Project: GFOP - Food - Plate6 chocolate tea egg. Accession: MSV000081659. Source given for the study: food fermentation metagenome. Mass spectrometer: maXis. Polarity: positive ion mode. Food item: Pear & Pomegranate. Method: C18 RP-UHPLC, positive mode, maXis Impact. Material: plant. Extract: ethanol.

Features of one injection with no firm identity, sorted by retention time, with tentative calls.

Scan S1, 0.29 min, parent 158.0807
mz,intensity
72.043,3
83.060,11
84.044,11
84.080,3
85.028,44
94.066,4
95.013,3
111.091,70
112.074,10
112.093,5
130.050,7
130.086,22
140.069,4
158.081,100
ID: The ion is C7H12NO3+. Estimated probability 0.92.
Peak formulas, by exact mass: 158.081 precursor; 140.069 C7H10NO2+; 130.086 C6H12NO2+; 130.050 C5H8NO3+; 112.074 C6H10NO+; 95.013 C5H3O2+; 94.066 C6H8N+; 85.028 C4H5O2+; 84.080 C5H10N+; 84.044 C4H6NO+; 72.043 C3H6NO+

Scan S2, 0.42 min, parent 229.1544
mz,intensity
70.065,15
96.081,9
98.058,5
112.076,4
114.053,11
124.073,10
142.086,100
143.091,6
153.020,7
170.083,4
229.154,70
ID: [M]+ of C11H21N2O3; best candidate, uncertain: Tmap, CC(C(=O)N1CCCC1C(=O)[O-])[N+](C)(C)C. Estimated probability 0.67.
Candidates, with the chance of each: Tmap, CC(C(=O)N1CCCC1C(=O)[O-])[N+](C)(C)C as [M]+ 0.67; C[N+](C)(C)CCC(=O)N1CCCC1C(=O)O as [M]+ (in silico) 0.03; something else 0.30
Peak formulas, by exact mass: 229.154 precursor; 142.086 C7H12NO2+; 114.053 C5H8NO2+; 112.076 C6H10NO+; 98.058 C5H8NO+; 96.081 C6H10N+; 70.065 C4H8N+

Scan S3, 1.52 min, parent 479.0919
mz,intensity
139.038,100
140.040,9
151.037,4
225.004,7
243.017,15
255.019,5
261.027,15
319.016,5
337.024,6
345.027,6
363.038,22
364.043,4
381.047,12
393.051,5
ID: Tentative formulas, best first: C20H19N2O12+, score 0.24.

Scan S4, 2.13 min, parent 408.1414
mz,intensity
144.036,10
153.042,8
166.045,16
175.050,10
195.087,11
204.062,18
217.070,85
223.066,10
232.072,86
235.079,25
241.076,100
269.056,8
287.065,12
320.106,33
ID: Tentative formulas, best first: C15H26N3O8S+, score 0.09.

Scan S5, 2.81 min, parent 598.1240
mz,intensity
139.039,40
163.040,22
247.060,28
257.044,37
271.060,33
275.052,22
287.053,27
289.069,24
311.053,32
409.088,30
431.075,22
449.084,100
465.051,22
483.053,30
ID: Tentative formulas, best first: C28H24NO14+, score 0.10.

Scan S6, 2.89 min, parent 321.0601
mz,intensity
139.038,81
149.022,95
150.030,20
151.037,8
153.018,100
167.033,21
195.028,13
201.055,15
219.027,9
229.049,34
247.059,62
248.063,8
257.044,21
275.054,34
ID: [M+H]+ of C15H12O8; best candidate, uncertain: Dihydromyricetin, O=C1c2c(O)cc(O)cc2OC(c2cc(O)c(O)c(O)c2)C1O. Likely class: Flavonoids. Estimated probability 0.65.
Candidates for C15H12O8 [M+H]+, with the chance of each: Dihydromyricetin, O=C1c2c(O)cc(O)cc2OC(c2cc(O)c(O)c(O)c2)C1O 0.65; O=C1C(O)c2c(O)cc(O)cc2OC1c1ccc(O)c(O)c1O 0.15; O=C1c2c(O)cc(O)cc2OC(c2cc(O)c(O)cc2O)C1O 0.05; O=C1c2c(O)cc(O)cc2OC(c2c(O)cc(O)cc2O)C1O 0.05; something else 0.10
Peak formulas, by exact mass: 275.054 C14H11O6+; 257.044 C14H9O5+; 247.059 C13H11O5+; 229.049 C13H9O4+; 219.027 C11H7O5+; 201.055 C12H9O3+; 195.028 C9H7O5+; 167.033 C8H7O4+; 153.018 C7H5O4+; 151.037 C8H7O3+; 149.022 C8H5O3+; 139.038 C7H7O3+

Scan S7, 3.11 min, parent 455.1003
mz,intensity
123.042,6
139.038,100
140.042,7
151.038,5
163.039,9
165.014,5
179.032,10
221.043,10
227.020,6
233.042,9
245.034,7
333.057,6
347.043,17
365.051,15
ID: Tentative formulas, best first: C21H19N4O6S+, score 0.08.

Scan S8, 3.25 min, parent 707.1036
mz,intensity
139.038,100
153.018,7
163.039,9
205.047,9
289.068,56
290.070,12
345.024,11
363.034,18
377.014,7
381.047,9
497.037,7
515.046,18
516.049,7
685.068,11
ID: Tentative formulas, best first: C28H28NaO20+, score 0.33.

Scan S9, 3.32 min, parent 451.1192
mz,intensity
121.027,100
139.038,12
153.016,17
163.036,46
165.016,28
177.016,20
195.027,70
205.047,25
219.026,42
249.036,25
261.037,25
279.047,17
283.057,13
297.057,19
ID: [M+H]+ of C21H22O11; best candidate, uncertain: 6C-glucosyl-2-hydroxynaringenin, O=C(CC(=O)c1c(O)cc(O)c(C2OC(CO)C(O)C(O)C2O)c1O)c1ccc(O)cc1. Estimated probability 0.56.
Candidates for C21H22O11 [M+H]+, with the chance of each: 6C-glucosyl-2-hydroxynaringenin, O=C(CC(=O)c1c(O)cc(O)c(C2OC(CO)C(O)C(O)C2O)c1O)c1ccc(O)cc1 0.56; O=C1CC(O)(c2ccc(O)cc2)Oc2c1c(O)cc(O)c2C1OC(CO)C(O)C(O)C1O 0.05; something else 0.39
Peak formulas, by exact mass: 297.057 C13H13O8+; 283.057 C16H11O5+; 279.047 C13H11O7+; 261.037 C13H9O6+; 249.036 C12H9O6+; 219.026 C11H7O5+; 205.047 C11H9O4+; 195.027 C9H7O5+; 177.016 C9H5O4+; 165.016 C8H5O4+; 163.036 C9H7O3+; 153.016 C7H5O4+; 139.038 C7H7O3+; 121.027 C7H5O2+

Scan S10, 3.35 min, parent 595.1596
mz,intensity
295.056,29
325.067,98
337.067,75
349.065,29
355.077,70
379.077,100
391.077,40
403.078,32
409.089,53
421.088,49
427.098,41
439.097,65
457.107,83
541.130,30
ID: The ion is C27H31O15+. Estimated probability 1.00.
Peak formulas, by exact mass: 541.130 C27H25O12+; 457.107 C23H21O10+; 427.098 C22H19O9+; 355.077 C19H15O7+; 337.067 C19H13O6+; 325.067 C18H13O6+; 295.056 C17H11O5+

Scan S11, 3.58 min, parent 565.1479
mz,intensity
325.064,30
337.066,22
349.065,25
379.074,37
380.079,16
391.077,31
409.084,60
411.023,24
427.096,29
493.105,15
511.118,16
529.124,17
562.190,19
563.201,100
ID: Best ion formula, uncertain: C26H29O14+. A better scan would help confirm this. Some main peaks are unassigned, so the spectrum may be mixed.

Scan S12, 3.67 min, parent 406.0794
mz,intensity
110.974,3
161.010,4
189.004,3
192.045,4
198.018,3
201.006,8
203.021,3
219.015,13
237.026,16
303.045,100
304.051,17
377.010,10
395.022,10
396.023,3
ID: Tentative formulas, best first: C15H22NO8P2+, score 0.19.

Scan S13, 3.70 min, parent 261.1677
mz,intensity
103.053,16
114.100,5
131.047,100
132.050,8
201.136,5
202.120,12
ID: Ion C14H21N4O+, likely [M+H]+ of C14H20N4O; structure open. A better scan would help confirm this. Estimated probability 0.75.
Candidates for C14H20N4O [M+H]+, with the chance of each: N-[4-(diaminomethylideneamino)butyl]-3-phenylprop-2-enamide, N=C(N)NCCCCNC(=O)C=Cc1ccccc1 (in silico) 0.17; something else 0.83
Peak formulas, by exact mass: 201.136 C13H17N2+; 114.100 C5H12N3+; 103.053 C8H7+

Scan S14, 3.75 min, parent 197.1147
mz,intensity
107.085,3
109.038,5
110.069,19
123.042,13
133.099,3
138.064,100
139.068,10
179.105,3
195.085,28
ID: The ion is C11H17O3+. A better scan would help confirm this. Some main peaks are unassigned, so the spectrum may be mixed.

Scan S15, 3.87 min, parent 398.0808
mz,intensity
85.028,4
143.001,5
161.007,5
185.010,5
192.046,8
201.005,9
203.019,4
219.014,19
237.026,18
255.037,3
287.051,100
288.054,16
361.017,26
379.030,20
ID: Tentative formulas, best first: C16H17FN3O6S+, score 0.19.

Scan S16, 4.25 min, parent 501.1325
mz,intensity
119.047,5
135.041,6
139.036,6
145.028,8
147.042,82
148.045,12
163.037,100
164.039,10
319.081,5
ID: Ion C25H25O11+, likely [M+H]+ of C25H24O11; structure open. A better scan would help confirm this. Estimated probability 0.75.
Peak formulas, by exact mass: 319.081 C16H15O7+; 163.037 C9H7O3+; 147.042 C9H7O2+; 145.028 C9H5O2+; 119.047 C8H7O+

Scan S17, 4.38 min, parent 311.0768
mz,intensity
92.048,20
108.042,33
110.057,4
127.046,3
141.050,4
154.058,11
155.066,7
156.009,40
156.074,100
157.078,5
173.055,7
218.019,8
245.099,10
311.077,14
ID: [M+H]+ of C12H14N4O4S; best candidate, uncertain: Sulfadimethoxine, COc1cc(NS(=O)(=O)c2ccc(N)cc2)nc(OC)n1. Likely class: Benzene and substituted derivatives. A better scan would help confirm this. Estimated probability 0.70.
Candidates for C12H14N4O4S [M+H]+, with the chance of each: Sulfadimethoxine, COc1cc(NS(=O)(=O)c2ccc(N)cc2)nc(OC)n1 0.70; sulphamoprine, COc1cc(OC)nc(NS(=O)(=O)c2ccc(N)cc2)n1 0.08; Sulfadoxine, COc1ncnc(NS(=O)(=O)c2ccc(N)cc2)c1OC 0.04; something else 0.18
Peak formulas, by exact mass: 311.077 precursor; 173.055 C6H9N2O4+; 156.074 C6H10N3O2+; 92.048 C6H6N+

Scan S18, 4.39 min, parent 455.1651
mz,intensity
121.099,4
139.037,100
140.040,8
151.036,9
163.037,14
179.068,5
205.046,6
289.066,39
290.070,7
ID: Best ion formula, uncertain: C25H27O8+. A better scan would help confirm this. Estimated probability 0.71.
Peak formulas, by exact mass: 289.066 C15H13O6+; 179.068 C10H11O3+; 163.037 C9H7O3+; 139.037 C7H7O3+

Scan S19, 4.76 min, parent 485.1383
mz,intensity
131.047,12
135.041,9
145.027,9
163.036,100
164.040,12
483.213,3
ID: [M+H]+ of C25H24O10; a weak lead is O=C(C=Cc1ccccc1)OC1CC(O)(C(=O)O)CC(OC(=O)C=Cc2ccc(O)c(O)c2)C1O or something close to it. Likely class: Organooxygen compounds. Estimated probability 0.52.
Candidates for C25H24O10 [M+H]+, with the chance of each: O=C(C=Cc1ccccc1)OC1CC(O)(C(=O)O)CC(OC(=O)C=Cc2ccc(O)c(O)c2)C1O 0.36; O=C(C=Cc1ccc(O)c(O)c1)OC1CC(O)(C(=O)O)CC(O)C1OC(=O)C=Cc1ccccc1 (in silico) 0.06; O=C(C=Cc1ccccc1)OC1CC(O)(C(=O)O)CC(O)C1OC(=O)C=Cc1ccc(O)c(O)c1 (in silico) 0.06; something else 0.52
Peak formulas, by exact mass: 163.036 C9H7O3+; 145.027 C9H5O2+

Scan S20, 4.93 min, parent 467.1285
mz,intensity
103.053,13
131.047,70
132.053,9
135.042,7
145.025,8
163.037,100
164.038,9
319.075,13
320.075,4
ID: [M+H-H2O]+ of C25H24O10; a weak lead is O=C(C=Cc1ccccc1)OC1CC(O)(C(=O)O)CC(OC(=O)C=Cc2ccc(O)c(O)c2)C1O or something close to it. Estimated probability 0.52.
Candidates, with the chance of each: O=C(C=Cc1ccccc1)OC1CC(O)(C(=O)O)CC(OC(=O)C=Cc2ccc(O)c(O)c2)C1O as [M+H-H2O]+ 0.36; O=C(C=Cc1ccccc1)OC1CC(O)(C(=O)O)CC(O)C1OC(=O)C=Cc1ccc(O)c(O)c1 as [M+H-H2O]+ (in silico) 0.06; O=C(C=Cc1ccc(O)c(O)c1)OC1C=C(C(=O)O)CC(OC(=O)C=Cc2ccccc2)C1O as [M+H]+ (in silico) 0.04; O=C(C=Cc1ccccc1)OC1CC(C(=O)O)=CC(O)C1OC(=O)C=Cc1ccc(O)c(O)c1 as [M+H]+ (in silico) 0.03; something else 0.51
Peak formulas, by exact mass: 163.037 C9H7O3+; 135.042 C8H7O2+; 131.047 C9H7O+; 103.053 C8H7+

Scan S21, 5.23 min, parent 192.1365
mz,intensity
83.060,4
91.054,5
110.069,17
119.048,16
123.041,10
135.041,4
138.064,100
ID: Best ion formula, uncertain: C12H18NO+. Some main peaks are unassigned, so the spectrum may be mixed.

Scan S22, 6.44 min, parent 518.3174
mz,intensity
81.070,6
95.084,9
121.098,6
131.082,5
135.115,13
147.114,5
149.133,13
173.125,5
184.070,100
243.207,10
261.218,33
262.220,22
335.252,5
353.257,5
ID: Fragments with one fitting formula: 149.133 C11H17+, 81.070 C6H9+.

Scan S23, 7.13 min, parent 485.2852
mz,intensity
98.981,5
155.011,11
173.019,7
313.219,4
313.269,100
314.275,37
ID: Probably LPG 16:0, C22H45O9P, as [M+H]+. Estimated probability 0.89.
Peak formulas, by exact mass: 313.269 C19H37O3+; 173.019 C3H10O6P+

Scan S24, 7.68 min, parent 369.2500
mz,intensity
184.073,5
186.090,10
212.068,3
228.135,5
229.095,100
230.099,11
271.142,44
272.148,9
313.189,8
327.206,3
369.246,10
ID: [M+H]+ of C23H32N2O2, probably 1-tert-butyl-3-[4-phenoxy-2,6-di(propan-2-yl)phenyl]urea, CC(C)c1cc(Oc2ccccc2)cc(C(C)C)c1NC(=O)NC(C)(C)C. Likely class: Benzene and substituted derivatives. Estimated probability 0.75.
Candidates for C23H32N2O2 [M+H]+, with the chance of each: 1-tert-butyl-3-[4-phenoxy-2,6-di(propan-2-yl)phenyl]urea, CC(C)c1cc(Oc2ccccc2)cc(C(C)C)c1NC(=O)NC(C)(C)C 0.75; something else 0.25
Peak formulas, by exact mass: 313.189 C19H25N2O2+; 271.142 C16H19N2O2+; 229.095 C13H13N2O2+; 228.135 C15H18NO+; 186.090 C12H12NO+

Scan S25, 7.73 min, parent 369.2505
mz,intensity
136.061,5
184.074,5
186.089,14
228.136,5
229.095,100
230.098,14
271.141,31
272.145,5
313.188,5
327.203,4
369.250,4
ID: [M+H]+ of C23H32N2O2, probably 1-tert-butyl-3-[4-phenoxy-2,6-di(propan-2-yl)phenyl]urea, CC(C)c1cc(Oc2ccccc2)cc(C(C)C)c1NC(=O)NC(C)(C)C. Likely class: Benzene and substituted derivatives. Estimated probability 0.75.
Candidates for C23H32N2O2 [M+H]+, with the chance of each: 1-tert-butyl-3-[4-phenoxy-2,6-di(propan-2-yl)phenyl]urea, CC(C)c1cc(Oc2ccccc2)cc(C(C)C)c1NC(=O)NC(C)(C)C 0.75; something else 0.25
Peak formulas, by exact mass: 369.250 precursor; 313.188 C19H25N2O2+; 271.141 C16H19N2O2+; 229.095 C13H13N2O2+; 228.136 C15H18NO+; 186.089 C12H12NO+; 184.074 C12H10NO+

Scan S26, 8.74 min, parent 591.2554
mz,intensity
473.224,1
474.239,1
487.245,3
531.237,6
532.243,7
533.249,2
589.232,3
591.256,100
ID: Tentative formulas, best first: C32H40NaO9+, score 0.17; C27H44O12P+, score 0.11. Losses from the precursor: C2H4O2 to 531.237.

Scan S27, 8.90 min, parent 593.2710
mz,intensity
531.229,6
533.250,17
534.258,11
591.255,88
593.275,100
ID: Best ion formula, uncertain: C32H42NaO9+.

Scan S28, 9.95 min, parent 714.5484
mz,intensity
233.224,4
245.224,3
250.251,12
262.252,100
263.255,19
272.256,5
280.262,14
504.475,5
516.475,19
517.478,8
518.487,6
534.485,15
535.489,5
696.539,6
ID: A weak lead: HexCer 34:2;O3, C40H75NO9, [M+H]+. Estimated probability 0.53.
Peak formulas, by exact mass: 696.539 C40H74NO8+; 534.485 C34H64NO3+; 518.487 C34H64NO2+; 516.475 C34H62NO2+; 504.475 C33H62NO2+; 280.262 C18H34NO+; 272.256 C16H34NO2+; 262.252 C18H32N+; 250.251 C17H32N+; 233.224 C17H29+

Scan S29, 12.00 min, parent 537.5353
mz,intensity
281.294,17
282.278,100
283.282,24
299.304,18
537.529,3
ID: [M+H]+ of C34H68N2O2; a weak lead is N-[2-(hexadecanoylamino)ethyl]hexadecanamide, CCCCCCCCCCCCCCCC(=O)NCCNC(=O)CCCCCCCCCCCCCCC or something close to it. Likely class: Fatty Acyls. Estimated probability 0.68.
Candidates for C34H68N2O2 [M+H]+, with the chance of each: N-[2-(hexadecanoylamino)ethyl]hexadecanamide, CCCCCCCCCCCCCCCC(=O)NCCNC(=O)CCCCCCCCCCCCCCC 0.68; something else 0.32
Peak formulas, by exact mass: 537.529 precursor; 299.304 C18H39N2O+; 282.278 C18H36NO+; 281.294 C18H37N2+
